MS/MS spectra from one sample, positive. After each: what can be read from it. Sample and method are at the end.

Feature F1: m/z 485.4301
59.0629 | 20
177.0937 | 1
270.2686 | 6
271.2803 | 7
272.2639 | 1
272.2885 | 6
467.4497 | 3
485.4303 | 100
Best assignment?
Composition C28H57N2O4+; not identified further. This ion alone may not settle the call. Observed at 330 s.

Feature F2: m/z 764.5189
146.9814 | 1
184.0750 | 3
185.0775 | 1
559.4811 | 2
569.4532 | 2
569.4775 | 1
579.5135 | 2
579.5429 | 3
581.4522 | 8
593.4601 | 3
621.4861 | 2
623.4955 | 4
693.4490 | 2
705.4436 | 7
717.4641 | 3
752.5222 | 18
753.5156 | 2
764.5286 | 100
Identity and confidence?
Precursor loses C3H9N to 705.4436, C2H8NO4P to 623.4955. No confident formula. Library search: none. Observed at 336 s.

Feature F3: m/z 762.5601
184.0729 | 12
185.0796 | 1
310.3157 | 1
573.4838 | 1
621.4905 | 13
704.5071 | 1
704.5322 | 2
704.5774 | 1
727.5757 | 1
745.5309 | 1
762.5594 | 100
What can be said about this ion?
Ion formula probably C41H81NO9P+. Observed at 339 s.

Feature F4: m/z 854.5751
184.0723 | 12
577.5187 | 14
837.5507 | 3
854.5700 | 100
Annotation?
Ion formula probably C43H85NO13P+. Observed at 340 s.
Assigned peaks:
- 184.0723 C5H15NO4P+
- 577.5187 C37H69O4+
- 837.5507 C43H82O13P+ (NH3 lost)
- 854.5700 C43H85NO13P+ (precursor)

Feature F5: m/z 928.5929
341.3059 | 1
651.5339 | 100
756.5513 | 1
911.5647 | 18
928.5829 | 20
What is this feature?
Tentatively the lipid PI 40:6 (C49H83O13P, [M+NH4]+). Observed at 350 s.
Assigned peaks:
- 911.5647 C49H84O13P+ (NH3 lost)
- 928.5829 C49H87NO13P+ (precursor)

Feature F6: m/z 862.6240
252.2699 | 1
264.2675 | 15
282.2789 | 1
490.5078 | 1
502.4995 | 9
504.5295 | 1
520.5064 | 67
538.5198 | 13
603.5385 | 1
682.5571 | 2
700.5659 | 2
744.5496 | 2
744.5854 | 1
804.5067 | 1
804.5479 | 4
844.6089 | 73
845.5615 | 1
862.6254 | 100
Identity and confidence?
Tentatively the lipid Hex2Cer 34:1;O2 (C46H87NO13, [M+H]+). Observed at 355 s.
Assigned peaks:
- 264.2675 C18H34N+
- 502.4995 C34H64NO+
- 520.5064 C34H66NO2+
- 538.5198 C34H68NO3+
- 804.5479 C42H78NO13+ (C4H10 lost)
- 844.6089 C46H86NO12+ (H2O lost)
- 862.6254 C46H88NO13+ (precursor)

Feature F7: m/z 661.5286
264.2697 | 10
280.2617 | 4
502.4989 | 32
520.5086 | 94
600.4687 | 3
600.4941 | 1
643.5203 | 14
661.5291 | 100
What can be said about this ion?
Likely the lipid PE-Cer 34:1;O2 (C36H73N2O6P, [M+H]+). Observed at 358 s.
Assigned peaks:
- 264.2697 C18H34N+
- 280.2617 C18H34NO+
- 502.4989 C34H64NO+ (C2H10NO5P lost)
- 520.5086 C34H66NO2+ (C2H8NO4P lost)
- 661.5291 C36H74N2O6P+ (precursor)

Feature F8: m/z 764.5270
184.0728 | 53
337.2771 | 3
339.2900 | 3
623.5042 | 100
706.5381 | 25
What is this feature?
Ion formula probably C43H75NO8P+. Likely class: Glycerophospholipids. Observed at 362 s.
Assigned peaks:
- 184.0728 C5H15NO4P+
- 623.5042 C41H67O4+ (C2H8NO4P lost)

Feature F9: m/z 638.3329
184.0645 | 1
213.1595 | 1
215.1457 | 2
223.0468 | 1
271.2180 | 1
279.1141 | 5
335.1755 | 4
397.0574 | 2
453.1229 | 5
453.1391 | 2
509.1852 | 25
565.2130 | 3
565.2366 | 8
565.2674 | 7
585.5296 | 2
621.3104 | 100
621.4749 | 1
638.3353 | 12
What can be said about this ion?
Ion formula probably C33H54NO7P2+. Observed at 363 s.
Assigned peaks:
- 279.1141 C15H20O3P+
- 453.1229 C21H27O7P2+ (C12H27N lost)
- 509.1852 C25H35O7P2+ (C8H19N lost)
- 621.3104 C33H51O7P2+ (NH3 lost)
- 638.3353 C33H54NO7P2+ (precursor)
Ranked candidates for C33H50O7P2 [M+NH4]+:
- CC(C)(C)c1ccc(OP2OCC3(CO2)COP(=O)(Oc2ccc(C(C)(C)C)cc2C(C)(C)C)OC3)c(C(C)(C)C)c1, p=39%
- something else, p=61%

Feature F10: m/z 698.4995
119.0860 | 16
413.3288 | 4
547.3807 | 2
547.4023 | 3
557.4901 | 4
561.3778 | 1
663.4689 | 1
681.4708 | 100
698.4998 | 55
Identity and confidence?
Ion formula probably C42H68NO7+. Observed at 368 s.
Assigned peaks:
- 119.0860 C9H11+
- 557.4901 C37H65O3+ (C5H3NO4 lost)
- 681.4708 C42H65O7+ (NH3 lost)
- 698.4998 C42H68NO7+ (precursor)
Ranked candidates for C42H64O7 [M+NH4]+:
- CCCCCCCCCCCCCCCCCC(=O)OCC(O)C1OC(c2ccc(C)c(C)c2)OC2COC(c3ccc(C)c(C)c3)OC21, p=14%
- something else, p=86%

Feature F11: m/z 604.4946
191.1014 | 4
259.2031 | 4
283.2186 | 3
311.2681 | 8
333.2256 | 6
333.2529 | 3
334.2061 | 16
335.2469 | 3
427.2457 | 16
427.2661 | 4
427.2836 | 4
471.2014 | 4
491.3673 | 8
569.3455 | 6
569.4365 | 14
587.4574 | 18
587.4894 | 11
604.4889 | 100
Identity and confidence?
Ion formula probably C37H66NO5+. Observed at 384 s.

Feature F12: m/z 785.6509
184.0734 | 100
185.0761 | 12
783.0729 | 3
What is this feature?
Likely the lipid SM 40:2;O2 (C45H89N2O6P, [M+H]+). Observed at 421 s.
Assigned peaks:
- 184.0734 C5H15NO4P+

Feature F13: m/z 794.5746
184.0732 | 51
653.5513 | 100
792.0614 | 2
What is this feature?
Ion formula probably C45H81NO8P+. Likely class: Glycerophospholipids. Observed at 423 s.
Assigned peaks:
- 184.0732 C5H15NO4P+
- 653.5513 C43H73O4+ (C2H8NO4P lost)

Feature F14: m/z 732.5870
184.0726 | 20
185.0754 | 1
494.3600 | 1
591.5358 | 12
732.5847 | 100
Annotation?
Likely the lipid PC O-33:1 (C41H82NO7P, [M+H]+). Observed at 430 s.
Assigned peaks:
- 184.0726 C5H15NO4P+
- 591.5358 C38H71O4+ (C3H12NO3P lost)
- 732.5847 C41H83NO7P+ (precursor)

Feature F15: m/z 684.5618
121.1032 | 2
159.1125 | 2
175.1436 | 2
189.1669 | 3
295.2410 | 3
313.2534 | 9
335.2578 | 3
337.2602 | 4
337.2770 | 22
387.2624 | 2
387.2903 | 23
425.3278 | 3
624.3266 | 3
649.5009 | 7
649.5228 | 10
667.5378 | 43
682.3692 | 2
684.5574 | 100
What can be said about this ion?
Ion formula probably C36H78NO10+. This spectrum alone may not be enough to confirm it. Observed at 438 s.
Assigned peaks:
- 295.2410 C22H31+
- 313.2534 C22H33O+
- 335.2578 C21H35O3+
- 337.2770 C24H35N+•
- 649.5228 C36H73O9+ (H2O + NH3 lost)
- 667.5378 C36H75O10+ (NH3 lost)
- 684.5574 C36H78NO10+ (precursor)

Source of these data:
Sample origin: Homo sapiens
Study design: Plasma from bariatric weight loss clinic patients with different glycemic status (normoglycemic, pre-diabetic, diabetic) and with or without neuropathy was profiled by untargeted metabolomics. The design allows comparing glycemic groups and neuropathy status.
Sample metadata: material: plasma; method: reversed-phase LC-MS positive mode QTOF; neuropathy: present; clinical group: diabetic
Study: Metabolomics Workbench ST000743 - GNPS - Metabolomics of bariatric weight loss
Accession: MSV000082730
